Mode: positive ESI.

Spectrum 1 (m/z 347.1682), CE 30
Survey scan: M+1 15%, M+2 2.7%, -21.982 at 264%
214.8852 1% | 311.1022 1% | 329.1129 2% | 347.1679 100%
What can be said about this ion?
The ion is C14H28NaO8+. This ion alone may not settle the call. Elutes at 272 s.

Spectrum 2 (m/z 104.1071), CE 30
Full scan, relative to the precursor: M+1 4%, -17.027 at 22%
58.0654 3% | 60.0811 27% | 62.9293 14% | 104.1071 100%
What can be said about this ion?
[M]+ of C5H14NO, probably Choline, C[N+](C)(C)CCO. Class: Organonitrogen compounds. Estimated probability 0.81. Elutes at 271 s.
Possible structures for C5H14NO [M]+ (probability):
Choline, C[N+](C)(C)CCO 0.81
something else 0.19
Fragment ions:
58.0654 C3H8N+ dimethyliminium
60.0811 C3H10N+ protonated trimethylamine
104.1071 C5H14NO+ (precursor)

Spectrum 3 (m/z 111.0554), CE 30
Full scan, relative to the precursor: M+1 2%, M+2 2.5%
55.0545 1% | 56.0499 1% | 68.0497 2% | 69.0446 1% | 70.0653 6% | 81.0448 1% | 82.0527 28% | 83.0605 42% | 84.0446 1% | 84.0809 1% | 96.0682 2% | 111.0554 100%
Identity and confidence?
[M+H]+ of C5H6N2O, probably Imidazole-4-acetaldehyde, O=CCc1c[nH]cn1. Class: Azoles. Estimated probability 0.73. Elutes at 278 s.
Possible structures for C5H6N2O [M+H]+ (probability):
Imidazole-4-acetaldehyde, O=CCc1c[nH]cn1 0.73
something else 0.27
Fragment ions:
68.0497 C4H6N+ (loss of HNCO)
83.0605 C4H7N2+ (loss of CO)
111.0554 C5H7N2O+ (precursor)

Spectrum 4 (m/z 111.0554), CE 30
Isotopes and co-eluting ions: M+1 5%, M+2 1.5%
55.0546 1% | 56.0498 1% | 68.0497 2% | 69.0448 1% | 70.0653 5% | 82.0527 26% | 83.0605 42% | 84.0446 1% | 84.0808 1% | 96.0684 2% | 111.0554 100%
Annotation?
[M+H]+ of C5H6N2O, probably Imidazole-4-acetaldehyde, O=CCc1c[nH]cn1. Class: Azoles. Estimated probability 0.73. Elutes at 274 s.
Possible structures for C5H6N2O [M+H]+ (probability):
Imidazole-4-acetaldehyde, O=CCc1c[nH]cn1 0.73
something else 0.27
Fragment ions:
68.0497 C4H6N+ (loss of HNCO)
83.0605 C4H7N2+ (loss of CO)
111.0554 C5H7N2O+ (precursor)

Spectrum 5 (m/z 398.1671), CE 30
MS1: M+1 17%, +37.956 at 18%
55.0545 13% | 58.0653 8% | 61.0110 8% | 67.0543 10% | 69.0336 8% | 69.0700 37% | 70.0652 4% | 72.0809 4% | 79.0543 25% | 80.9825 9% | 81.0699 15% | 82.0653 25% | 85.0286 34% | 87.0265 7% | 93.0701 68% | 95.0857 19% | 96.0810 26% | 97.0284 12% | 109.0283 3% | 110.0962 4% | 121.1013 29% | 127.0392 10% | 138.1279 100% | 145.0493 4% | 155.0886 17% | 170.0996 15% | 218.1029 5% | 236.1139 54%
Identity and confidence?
[M+H]+ of C16H31NO6S2; a weak lead is 8-methylthiooctylglucosinolate, CSCCCCCCCCC(=NO)SC1OC(CO)C(O)C(O)C1O or something close to it. Class: Organooxygen compounds. Estimated probability 0.63. Elutes at 275 s.
Possible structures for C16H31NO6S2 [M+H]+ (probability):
8-methylthiooctylglucosinolate, CSCCCCCCCCC(=NO)SC1OC(CO)C(O)C(O)C1O 0.32
something else 0.68
Fragment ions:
55.0545 C4H7+
58.0653 C3H8N+
61.0110 C2H5S+
67.0543 C5H7+
69.0336 C4H5O+
69.0700 C5H9+
70.0652 C4H8N+
79.0543 C6H7+
81.0699 C6H9+
82.0653 C5H8N+
85.0286 C4H5O2+
87.0265 C4H7S+
93.0701 C7H9+
95.0857 C7H11+
96.0810 C6H10N+
97.0284 C5H5O2+
121.1013 C9H13+
127.0392 C6H7O3+
138.1279 C9H16N+
145.0493 C6H9O4+
155.0886 C9H15S+
170.0996 C9H16NS+
236.1139 C10H22NOS2+

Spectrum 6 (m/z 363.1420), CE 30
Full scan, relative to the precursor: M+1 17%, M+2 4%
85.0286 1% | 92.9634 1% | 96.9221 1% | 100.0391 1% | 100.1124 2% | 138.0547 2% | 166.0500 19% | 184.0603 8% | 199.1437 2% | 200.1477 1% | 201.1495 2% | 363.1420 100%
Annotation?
The ion is C14H28KO8+. This ion alone may not settle the call. Elutes at 273 s.

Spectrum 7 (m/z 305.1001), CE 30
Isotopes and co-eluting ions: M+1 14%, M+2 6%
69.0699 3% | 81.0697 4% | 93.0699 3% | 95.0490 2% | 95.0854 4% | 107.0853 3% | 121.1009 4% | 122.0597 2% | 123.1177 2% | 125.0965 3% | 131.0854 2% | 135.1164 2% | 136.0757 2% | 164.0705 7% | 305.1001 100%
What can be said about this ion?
Ion C14H18NaO6+, likely [M+Na]+ of C14H18O6; structure open. This scan alone may not settle the call. Estimated probability 0.72. Elutes at 272 s.
Fragment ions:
69.0699 C5H9+
81.0697 C6H9+
93.0699 C7H9+
95.0490 C6H7O+
95.0854 C7H11+
107.0853 C8H11+
121.1009 C9H13+
123.1177 C9H15+
125.0965 C8H13O+
131.0854 C10H11+
135.1164 C10H15+
305.1001 C14H18NaO6+ (precursor)

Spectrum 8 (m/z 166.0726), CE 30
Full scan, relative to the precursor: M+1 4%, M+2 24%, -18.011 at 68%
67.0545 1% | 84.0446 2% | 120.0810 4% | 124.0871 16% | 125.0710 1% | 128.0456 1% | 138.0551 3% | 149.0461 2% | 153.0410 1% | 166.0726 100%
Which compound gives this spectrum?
Best ion formula, uncertain: C6H8N5O+. Elutes at 271 s.

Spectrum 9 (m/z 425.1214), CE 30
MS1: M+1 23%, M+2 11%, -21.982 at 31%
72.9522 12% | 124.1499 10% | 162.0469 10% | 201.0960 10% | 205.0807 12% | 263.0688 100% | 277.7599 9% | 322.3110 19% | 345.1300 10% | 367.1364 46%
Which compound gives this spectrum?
Best ion formula, uncertain: C21H22NaO8+. This scan alone may not settle the call. Estimated probability 0.72. Elutes at 276 s.
Fragment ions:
263.0688 C15H12NaO3+

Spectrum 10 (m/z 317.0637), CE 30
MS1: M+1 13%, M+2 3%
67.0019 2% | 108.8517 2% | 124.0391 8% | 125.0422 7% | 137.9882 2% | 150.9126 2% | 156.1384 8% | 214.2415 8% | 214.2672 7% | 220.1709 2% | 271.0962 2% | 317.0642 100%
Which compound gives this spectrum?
The ion is C11H18KO8+. This ion alone may not settle the call. Elutes at 272 s.

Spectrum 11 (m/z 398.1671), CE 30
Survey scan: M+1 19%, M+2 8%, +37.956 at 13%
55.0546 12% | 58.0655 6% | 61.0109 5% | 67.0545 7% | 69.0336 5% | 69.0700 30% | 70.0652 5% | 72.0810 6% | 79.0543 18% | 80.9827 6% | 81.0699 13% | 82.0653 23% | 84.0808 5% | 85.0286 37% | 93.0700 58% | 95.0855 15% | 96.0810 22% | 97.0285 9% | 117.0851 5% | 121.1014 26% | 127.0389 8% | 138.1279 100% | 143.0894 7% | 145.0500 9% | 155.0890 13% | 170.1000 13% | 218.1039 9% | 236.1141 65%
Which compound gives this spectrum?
[M+H]+ of C16H31NO6S2; a weak lead is 8-methylthiooctylglucosinolate, CSCCCCCCCCC(=NO)SC1OC(CO)C(O)C(O)C1O or something close to it. Class: Organooxygen compounds. Estimated probability 0.63. Elutes at 282 s.
Possible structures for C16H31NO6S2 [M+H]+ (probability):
8-methylthiooctylglucosinolate, CSCCCCCCCCC(=NO)SC1OC(CO)C(O)C(O)C1O 0.32
something else 0.68
Fragment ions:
55.0546 C4H7+
58.0655 C3H8N+
61.0109 C2H5S+
67.0545 C5H7+
69.0336 C4H5O+
69.0700 C5H9+
70.0652 C4H8N+
72.0810 C4H10N+
79.0543 C6H7+
81.0699 C6H9+
82.0653 C5H8N+
84.0808 C5H10N+
85.0286 C4H5O2+
93.0700 C7H9+
95.0855 C7H11+
96.0810 C6H10N+
97.0285 C5H5O2+
121.1014 C9H13+
127.0389 C6H7O3+
138.1279 C9H16N+
143.0894 C8H15S+
145.0500 C6H9O4+
155.0890 C9H15S+
170.1000 C9H16NS+
218.1039 C10H20NS2+
236.1141 C10H22NOS2+

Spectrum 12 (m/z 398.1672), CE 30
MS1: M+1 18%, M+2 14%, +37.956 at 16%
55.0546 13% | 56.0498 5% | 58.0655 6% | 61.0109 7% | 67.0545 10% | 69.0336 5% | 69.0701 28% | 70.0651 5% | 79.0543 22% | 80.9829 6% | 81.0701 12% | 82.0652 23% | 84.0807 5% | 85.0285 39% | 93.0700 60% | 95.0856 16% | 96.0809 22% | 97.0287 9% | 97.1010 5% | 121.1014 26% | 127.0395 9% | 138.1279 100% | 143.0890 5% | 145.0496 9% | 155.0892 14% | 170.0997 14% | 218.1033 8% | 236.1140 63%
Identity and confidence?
[M+H]+ of C16H31NO6S2; a weak lead is 8-methylthiooctylglucosinolate, CSCCCCCCCCC(=NO)SC1OC(CO)C(O)C(O)C1O or something close to it. Class: Organooxygen compounds. Estimated probability 0.63. Elutes at 278 s.
Possible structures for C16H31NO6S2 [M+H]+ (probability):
8-methylthiooctylglucosinolate, CSCCCCCCCCC(=NO)SC1OC(CO)C(O)C(O)C1O 0.32
something else 0.68
Fragment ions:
55.0546 C4H7+
56.0498 C3H6N+
58.0655 C3H8N+
61.0109 C2H5S+
67.0545 C5H7+
69.0336 C4H5O+
69.0701 C5H9+
70.0651 C4H8N+
79.0543 C6H7+
81.0701 C6H9+
82.0652 C5H8N+
84.0807 C5H10N+
85.0285 C4H5O2+
93.0700 C7H9+
95.0856 C7H11+
96.0809 C6H10N+
97.0287 C5H5O2+
97.1010 C7H13+
121.1014 C9H13+
127.0395 C6H7O3+
138.1279 C9H16N+
143.0890 C8H15S+
145.0496 C6H9O4+
155.0892 C9H15S+
170.0997 C9H16NS+
218.1033 C10H20NS2+
236.1140 C10H22NOS2+

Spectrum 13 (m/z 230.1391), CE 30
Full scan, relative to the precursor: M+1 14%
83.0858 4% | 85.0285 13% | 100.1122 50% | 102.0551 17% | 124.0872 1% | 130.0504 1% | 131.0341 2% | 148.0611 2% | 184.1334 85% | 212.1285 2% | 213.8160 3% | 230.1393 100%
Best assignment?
[M+H]+ of C11H19NO4; best candidate, uncertain: 2-(cyclohexylamino)pentanedioic acid, O=C(O)CCC(NC1CCCCC1)C(=O)O. Estimated probability 0.61. Elutes at 273 s.
Possible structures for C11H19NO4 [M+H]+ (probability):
2-(cyclohexylamino)pentanedioic acid, O=C(O)CCC(NC1CCCCC1)C(=O)O 0.61
something else 0.39
Fragment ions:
83.0858 C6H11+
85.0285 C4H5O2+
100.1122 C6H14N+
102.0551 C4H8NO2+
184.1334 C10H18NO2+ (loss of CH2O2)
230.1393 C11H20NO4+ (precursor)

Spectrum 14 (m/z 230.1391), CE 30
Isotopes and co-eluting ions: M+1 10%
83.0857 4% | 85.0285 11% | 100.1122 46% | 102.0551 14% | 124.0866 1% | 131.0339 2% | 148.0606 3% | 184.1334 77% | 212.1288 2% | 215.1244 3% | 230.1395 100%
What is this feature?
[M+H]+ of C11H19NO4; best candidate, uncertain: 2-(cyclohexylamino)pentanedioic acid, O=C(O)CCC(NC1CCCCC1)C(=O)O. Estimated probability 0.61. Elutes at 281 s.
Possible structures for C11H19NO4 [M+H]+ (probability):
2-(cyclohexylamino)pentanedioic acid, O=C(O)CCC(NC1CCCCC1)C(=O)O 0.61
something else 0.39
Fragment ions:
83.0857 C6H11+
85.0285 C4H5O2+
100.1122 C6H14N+
102.0551 C4H8NO2+
184.1334 C10H18NO2+ (loss of CH2O2)
230.1395 C11H20NO4+ (precursor)

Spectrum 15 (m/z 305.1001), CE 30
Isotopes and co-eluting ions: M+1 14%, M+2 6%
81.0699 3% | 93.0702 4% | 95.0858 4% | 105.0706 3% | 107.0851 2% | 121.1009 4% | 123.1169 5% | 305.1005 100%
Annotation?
Ion C14H18NaO6+, likely [M+Na]+ of C14H18O6; structure open. This scan alone may not settle the call. Estimated probability 0.72. Elutes at 279 s.
Fragment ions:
81.0699 C6H9+
93.0702 C7H9+
95.0858 C7H11+
105.0706 C8H9+
107.0851 C8H11+
121.1009 C9H13+
123.1169 C9H15+
305.1005 C14H18NaO6+ (precursor)

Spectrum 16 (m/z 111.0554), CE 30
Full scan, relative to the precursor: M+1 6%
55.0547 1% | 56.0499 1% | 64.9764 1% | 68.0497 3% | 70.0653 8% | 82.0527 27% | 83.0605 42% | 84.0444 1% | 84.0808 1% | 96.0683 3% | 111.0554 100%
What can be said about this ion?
[M+H]+ of C5H6N2O, probably Imidazole-4-acetaldehyde, O=CCc1c[nH]cn1. Class: Azoles. Estimated probability 0.72. Elutes at 282 s.
Possible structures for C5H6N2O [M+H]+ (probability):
Imidazole-4-acetaldehyde, O=CCc1c[nH]cn1 0.72
something else 0.28
Fragment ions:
68.0497 C4H6N+ (loss of HNCO)
83.0605 C4H7N2+ (loss of CO)
111.0554 C5H7N2O+ (precursor)

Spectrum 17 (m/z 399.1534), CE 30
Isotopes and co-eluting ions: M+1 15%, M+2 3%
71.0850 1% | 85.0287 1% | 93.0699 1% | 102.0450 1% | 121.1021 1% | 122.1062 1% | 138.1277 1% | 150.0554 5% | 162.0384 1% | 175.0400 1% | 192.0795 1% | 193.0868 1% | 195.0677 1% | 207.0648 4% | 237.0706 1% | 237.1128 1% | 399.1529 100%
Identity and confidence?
Ion C16H28KN2O7+, likely [M+K]+ of C16H28N2O7; structure open. This ion alone may not settle the call. Estimated probability 0.89. Elutes at 273 s.
Fragment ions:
71.0850 C5H11+
85.0287 C4H5O2+
93.0699 C7H9+
121.1021 C9H13+
138.1277 C9H16N+
150.0554 C8H8NO2+
175.0400 C10H7O3+
192.0795 C9H15KNO+
193.0868 C11H13O3+
195.0677 C13H9NO+•
207.0648 C11H11O4+
237.1128 C13H17O4+
399.1529 C16H28KN2O7+ (precursor)

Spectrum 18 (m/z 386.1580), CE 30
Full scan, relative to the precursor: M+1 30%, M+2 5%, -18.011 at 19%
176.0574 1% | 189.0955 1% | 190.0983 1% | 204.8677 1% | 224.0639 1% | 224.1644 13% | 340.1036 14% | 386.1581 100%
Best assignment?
The ion is C16H29KNO7+. This ion alone may not settle the call. Elutes at 277 s.

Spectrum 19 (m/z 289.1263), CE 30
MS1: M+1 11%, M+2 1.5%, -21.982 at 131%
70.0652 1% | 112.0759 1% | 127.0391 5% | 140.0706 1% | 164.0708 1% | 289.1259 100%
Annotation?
By mass alone: 140.0706 C7H10NO2+, 127.0391 C6H7O3+, 112.0759 C6H10NO+, 70.0652 C4H8N+. Elutes at 272 s.

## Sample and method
Sample origin: Arabidopsis thaliana
Acquired on: Thermo Q Exactive HF hybrid Orbitrap
Material: plant tissue
Method: HILIC amide, positive mode
Title: Arabidopsis Nit1 knockout metabolomics
